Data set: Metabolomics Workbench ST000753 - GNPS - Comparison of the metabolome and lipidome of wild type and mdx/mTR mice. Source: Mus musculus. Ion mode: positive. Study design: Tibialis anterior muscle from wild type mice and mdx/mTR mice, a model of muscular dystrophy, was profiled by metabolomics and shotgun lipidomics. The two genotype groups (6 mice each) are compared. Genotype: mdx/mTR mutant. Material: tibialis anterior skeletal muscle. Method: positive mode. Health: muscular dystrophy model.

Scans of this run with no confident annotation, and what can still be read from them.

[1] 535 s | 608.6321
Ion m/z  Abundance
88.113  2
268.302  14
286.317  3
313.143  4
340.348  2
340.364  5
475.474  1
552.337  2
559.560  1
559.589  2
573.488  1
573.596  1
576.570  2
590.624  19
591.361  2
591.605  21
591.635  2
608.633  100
Ion formula probably C40H82NO2+. A better scan would help confirm this.
Assigned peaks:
  573.596: C40H77O+
  590.624: C40H80NO+
  591.605: C40H79O2+
  608.633: C40H82NO2+ (precursor)

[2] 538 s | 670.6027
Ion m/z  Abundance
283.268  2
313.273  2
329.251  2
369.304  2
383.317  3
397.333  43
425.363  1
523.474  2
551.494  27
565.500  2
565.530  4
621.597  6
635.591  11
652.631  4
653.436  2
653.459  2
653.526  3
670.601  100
Ion formula probably C40H80NO6+. A better scan would help confirm this.
Assigned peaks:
  313.273: C19H37O3+
  383.317: C23H43O4+
  397.333: C24H45O4+
  523.474: C33H63O4+
  670.601: C40H80NO6+ (precursor)

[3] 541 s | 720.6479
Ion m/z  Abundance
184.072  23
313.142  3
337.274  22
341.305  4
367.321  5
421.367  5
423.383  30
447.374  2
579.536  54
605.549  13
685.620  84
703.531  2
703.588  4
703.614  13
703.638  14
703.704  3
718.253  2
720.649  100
Composition C45H86NO5+; not identified further. Likely class: Glycerolipids.
Assigned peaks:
  184.072: C9H12O4+•
  337.274: C21H37O3+
  341.305: C21H41O3+
  367.321: C23H43O3+
  421.367: C27H49O3+
  423.383: C27H51O3+
  579.536: C37H71O4+
  605.549: C39H73O4+
  720.649: C45H86NO5+ (precursor)

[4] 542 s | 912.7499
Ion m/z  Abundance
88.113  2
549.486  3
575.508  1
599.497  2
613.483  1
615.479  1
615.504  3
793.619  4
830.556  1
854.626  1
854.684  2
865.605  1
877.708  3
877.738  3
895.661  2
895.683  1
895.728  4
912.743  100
Ion formula probably C57H100NO7+. What was isolated is the M+2 isotope of that ion.

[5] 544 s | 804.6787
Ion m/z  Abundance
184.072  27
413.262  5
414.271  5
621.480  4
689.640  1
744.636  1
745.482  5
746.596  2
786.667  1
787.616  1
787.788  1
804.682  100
Ion formula probably C46H95NO7P+.
Assigned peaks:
  184.072: C9H12O4+•
  804.682: C46H95NO7P+ (precursor)

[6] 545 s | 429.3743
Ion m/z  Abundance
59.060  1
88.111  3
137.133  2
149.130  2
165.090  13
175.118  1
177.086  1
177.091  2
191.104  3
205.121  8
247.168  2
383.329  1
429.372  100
Low-mass fragments fit 137.133 C10H17+, 88.111 C5H14N+, 59.060 C2H7N2+.

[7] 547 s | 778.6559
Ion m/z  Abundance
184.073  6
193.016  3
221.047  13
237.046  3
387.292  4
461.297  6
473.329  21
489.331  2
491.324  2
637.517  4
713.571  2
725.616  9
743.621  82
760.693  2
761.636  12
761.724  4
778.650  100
Ion formula probably C47H88NO7+. The call may need more than this one scan.
Assigned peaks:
  743.621: C47H83O6+
  778.650: C47H88NO7+ (precursor)

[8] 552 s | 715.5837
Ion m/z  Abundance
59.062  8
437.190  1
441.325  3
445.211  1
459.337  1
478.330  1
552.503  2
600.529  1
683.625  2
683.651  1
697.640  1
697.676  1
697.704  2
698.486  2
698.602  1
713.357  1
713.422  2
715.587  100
Ion formula probably C43H80NaO6+. Another ion of the same compound would help confirm this.

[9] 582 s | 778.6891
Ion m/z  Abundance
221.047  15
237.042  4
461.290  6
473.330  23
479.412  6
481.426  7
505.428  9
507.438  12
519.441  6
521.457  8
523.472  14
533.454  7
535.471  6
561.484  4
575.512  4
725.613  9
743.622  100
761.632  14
Composition C48H92NO6+; not identified further.

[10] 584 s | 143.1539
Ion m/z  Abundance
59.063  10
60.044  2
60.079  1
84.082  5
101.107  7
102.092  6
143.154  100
Ion formula probably C8H19N2+. The call may need more than this one scan.

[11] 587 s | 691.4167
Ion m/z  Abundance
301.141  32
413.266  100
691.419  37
Ion formula probably C40H60NaO8+. A better scan would help confirm this.
Assigned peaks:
  301.141: C16H22NaO4+
  691.419: C40H60NaO8+ (precursor)

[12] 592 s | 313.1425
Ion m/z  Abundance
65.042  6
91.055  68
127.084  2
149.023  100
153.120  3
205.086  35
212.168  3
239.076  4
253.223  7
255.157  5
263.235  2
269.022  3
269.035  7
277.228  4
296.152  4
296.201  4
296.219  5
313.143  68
Ranked ion formulas (unconfirmed): C19H21O4+ (score 0.63, explains 44%). If right, neutral C19H20O4, [M+H]+. If C19H21O4+: fragments: 205.086 C12H13O3+, 149.023 C8H5O3+, 91.055 C7H7+.

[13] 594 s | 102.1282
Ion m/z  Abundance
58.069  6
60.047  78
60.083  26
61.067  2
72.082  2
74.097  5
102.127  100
Ion formula probably C6H16N+.

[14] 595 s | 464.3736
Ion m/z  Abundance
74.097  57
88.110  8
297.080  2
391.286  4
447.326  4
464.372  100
Ion formula probably C28H50NO4+. Likely class: Steroids and steroid derivatives.
Assigned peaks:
  74.097: C4H12N+
  391.286: C24H39O4+
  464.372: C28H50NO4+ (precursor)

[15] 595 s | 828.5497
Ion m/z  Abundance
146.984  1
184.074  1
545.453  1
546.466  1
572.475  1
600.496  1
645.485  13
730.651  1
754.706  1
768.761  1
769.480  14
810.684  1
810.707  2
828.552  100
Ion C46H80NNaO8P+, likely [M+Na]+ of C46H80NO8P; structure open. Likely class: Glycerophospholipids.
Assigned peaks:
  146.984: C4H4O4P+
  572.475: C31H68NNaO4P+
  769.480: C43H71NaO8P+
  828.552: C46H80NNaO8P+ (precursor)
